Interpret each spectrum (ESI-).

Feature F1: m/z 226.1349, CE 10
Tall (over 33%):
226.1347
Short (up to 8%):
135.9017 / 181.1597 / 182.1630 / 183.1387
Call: Composition C14H16N3-; not identified further. A better scan would help confirm this.

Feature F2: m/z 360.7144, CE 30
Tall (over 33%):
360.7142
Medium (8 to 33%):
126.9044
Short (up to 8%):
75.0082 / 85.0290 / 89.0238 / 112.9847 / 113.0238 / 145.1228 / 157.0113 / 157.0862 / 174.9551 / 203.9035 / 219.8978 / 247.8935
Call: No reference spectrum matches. No confident formula. By mass alone: 113.0238 C5H5O3-, 89.0238 C3H5O3-, 85.0290 C4H5O2-, 75.0082 C2H3O3-.

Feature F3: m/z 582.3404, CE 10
Tall (over 33%):
522.3188 [C25H49NO8P-] / 582.3397 [C27H53NO10P- (precursor)]
Medium (8 to 33%):
523.3221 / 538.2521
Short (up to 8%):
239.1184 / 285.1237 / 537.2481 / 539.2558
Call: Tentative composition C27H53NO10P-.

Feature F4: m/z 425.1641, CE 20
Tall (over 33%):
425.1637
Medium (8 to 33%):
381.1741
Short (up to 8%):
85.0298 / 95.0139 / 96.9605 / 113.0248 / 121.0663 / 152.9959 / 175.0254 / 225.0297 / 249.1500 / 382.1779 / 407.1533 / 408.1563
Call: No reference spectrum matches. No confident formula. Precursor loses H2O to 407.1533, CO2 to 381.1741. By mass alone: 121.0663 C8H9O-, 113.0248 C5H5O3-, 95.0139 C5H3O2-, 85.0298 C4H5O2-.

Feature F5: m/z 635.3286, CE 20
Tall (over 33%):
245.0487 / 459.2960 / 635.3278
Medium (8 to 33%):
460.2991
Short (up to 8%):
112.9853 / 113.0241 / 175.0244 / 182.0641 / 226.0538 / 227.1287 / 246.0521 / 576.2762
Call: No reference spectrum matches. No confident formula. Precursor loses C6H8O6 to 459.2960. By mass alone: 113.0241 C5H5O3-.

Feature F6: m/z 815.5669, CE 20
Tall (over 33%):
407.2800 [C24H39O5-]
Medium (8 to 33%):
408.2836
Call: Composition C48H79O10-; not identified further.

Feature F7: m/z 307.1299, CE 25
Tall (over 33%):
147.0449 [C9H7O2-] / 190.0507 [C10H8NO3-]
Medium (8 to 33%):
126.9048 / 156.0663 [C7H10NO3-] / 227.0711 [C14H11O3-]
Short (up to 8%):
96.9600 / 102.9566 / 173.8705 / 191.0541 / 199.1701 / 217.8603 / 247.0432 / 263.1652 / 263.2012
Call: Likely formula C15H20N2O5 ([M-H]-, ion C15H19N2O5-).
Structure candidates for C15H20N2O5 [M-H]-, most likely first: CC(C)C(NC(=O)NC(Cc1ccccc1)C(=O)O)C(=O)O (in silico) 0.11 | something else 0.89

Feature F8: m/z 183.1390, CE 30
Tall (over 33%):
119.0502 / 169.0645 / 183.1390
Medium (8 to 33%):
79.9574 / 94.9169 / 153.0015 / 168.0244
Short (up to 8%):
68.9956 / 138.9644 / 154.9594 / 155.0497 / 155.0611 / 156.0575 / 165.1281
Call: Likely formula C11H20O2 ([M-H]-, ion C11H19O2-).

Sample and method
Species named by the depositors: Homo sapiens
Dataset: Recurrent unidentified spectra of human plasma (consensus spectra)
